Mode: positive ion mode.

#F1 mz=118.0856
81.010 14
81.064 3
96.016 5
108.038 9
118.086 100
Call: Composition C5H12NO2+; not identified further. This scan alone may not settle the call. Retention 7.8 min.

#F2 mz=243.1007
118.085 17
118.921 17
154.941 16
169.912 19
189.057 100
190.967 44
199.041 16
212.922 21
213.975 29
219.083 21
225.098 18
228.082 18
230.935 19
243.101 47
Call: Ion formula probably C15H15O3+. This scan alone may not settle the call. Much of the strong signal is not assigned to this ion. Retention 7.9 min.

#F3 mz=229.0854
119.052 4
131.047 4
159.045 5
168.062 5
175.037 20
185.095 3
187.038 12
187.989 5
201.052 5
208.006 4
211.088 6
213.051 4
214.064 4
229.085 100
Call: Composition C14H13O3+; not identified further. This scan alone may not settle the call. Retention 8.0 min.

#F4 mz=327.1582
211.072 2
213.056 3
227.068 3
239.069 8 (C15H11O3+ (C5H12O lost))
241.048 7 (C14H9O4+ (C6H14 lost))
253.086 2 (C16H13O3+ (C4H10O lost))
255.066 3
259.097 4
271.094 13 (C16H15O4+ (C4H8 lost))
272.104 2 (C16H16O4+•)
285.111 8 (C17H17O4+ (C3H6 lost))
286.116 2
297.112 8
327.158 100 (precursor)
Call: Ion formula probably C20H23O4+. This scan alone may not settle the call. Retention 8.0 min.
Chance of each structure for C20H22O4 [M+H]+: C=CCc1cc(OC)c(O)c(-c2cc(CC=C)c(O)c(OC)c2)c1 (7%) | C=CCc1cc(O)c(-c2c(O)cc(CC=C)cc2OC)c(OC)c1 (4%) | other (89%)

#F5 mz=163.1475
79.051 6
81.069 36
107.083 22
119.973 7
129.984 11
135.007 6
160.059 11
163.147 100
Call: Composition C12H19+; not identified further. This scan alone may not settle the call. Retention 8.0 min.

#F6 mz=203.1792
81.066 4
107.085 9 (C8H11+ (C7H12 lost))
109.102 8
116.989 8
120.092 12 (C9H12+•)
131.085 7 (C10H11+ (C5H12 lost))
133.101 6 (C10H13+ (C5H10 lost))
135.113 8
147.117 42 (C11H15+ (C4H8 lost))
158.057 12
160.122 6
170.037 4
199.047 7
203.179 100 (precursor)
Call: Ion formula probably C15H23+. Retention 8.0 min.

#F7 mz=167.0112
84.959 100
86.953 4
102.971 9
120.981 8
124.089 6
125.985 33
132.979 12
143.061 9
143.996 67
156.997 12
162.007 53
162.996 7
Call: Reads as inorganic or metal-containing ion. Retention 8.1 min.

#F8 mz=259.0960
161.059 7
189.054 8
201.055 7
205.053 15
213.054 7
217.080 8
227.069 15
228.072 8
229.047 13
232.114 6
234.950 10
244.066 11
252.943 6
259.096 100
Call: Ion formula probably C15H15O4+. Retention 8.2 min.

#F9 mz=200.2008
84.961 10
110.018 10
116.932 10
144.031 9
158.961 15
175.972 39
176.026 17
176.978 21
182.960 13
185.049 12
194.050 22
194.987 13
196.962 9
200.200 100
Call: Ion formula probably C12H26NO+. This scan alone may not settle the call. Much of the strong signal is not assigned to this ion. Retention 8.2 min.

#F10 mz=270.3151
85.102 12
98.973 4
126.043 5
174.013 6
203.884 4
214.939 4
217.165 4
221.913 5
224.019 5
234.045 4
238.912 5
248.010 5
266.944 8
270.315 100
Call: Composition C18H40N+; not identified further. Retention 8.3 min.

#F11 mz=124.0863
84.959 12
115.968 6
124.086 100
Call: Ion formula probably C6H10N3+. This scan alone may not settle the call. Retention 8.4 min.

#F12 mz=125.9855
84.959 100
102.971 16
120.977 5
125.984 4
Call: Reads as calcium adduct ion (CaC3H4NO2+). Retention 8.4 min.

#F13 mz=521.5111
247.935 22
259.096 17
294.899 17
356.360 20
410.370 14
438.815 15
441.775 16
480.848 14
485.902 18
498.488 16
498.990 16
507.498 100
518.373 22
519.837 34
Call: Reads as inorganic or metal-containing ion. Retention 8.4 min.

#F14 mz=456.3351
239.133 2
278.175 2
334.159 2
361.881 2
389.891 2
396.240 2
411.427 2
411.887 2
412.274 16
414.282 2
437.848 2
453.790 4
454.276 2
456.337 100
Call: Ion formula probably C31H42N3+. This scan alone may not settle the call. Retention 8.5 min.

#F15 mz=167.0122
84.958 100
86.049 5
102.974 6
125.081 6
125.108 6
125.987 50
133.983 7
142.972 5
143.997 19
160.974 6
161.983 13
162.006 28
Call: Reads as inorganic or metal-containing ion. Retention 8.7 min.

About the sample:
Organism: Citrus sinensis
MS platform: maXis 4G
Preparation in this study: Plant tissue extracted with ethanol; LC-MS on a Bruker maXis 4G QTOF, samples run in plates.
Study design: Citrus trees in groves affected by huanglongbing (HLB, citrus greening) were sampled for leaves, roots and budwood, and extracted with ethanol for untargeted metabolomics. The design compares tissues and disease ratings across rootstocks, scions and groves.
Material: Budwood
Strain: Hamlin
Dataset: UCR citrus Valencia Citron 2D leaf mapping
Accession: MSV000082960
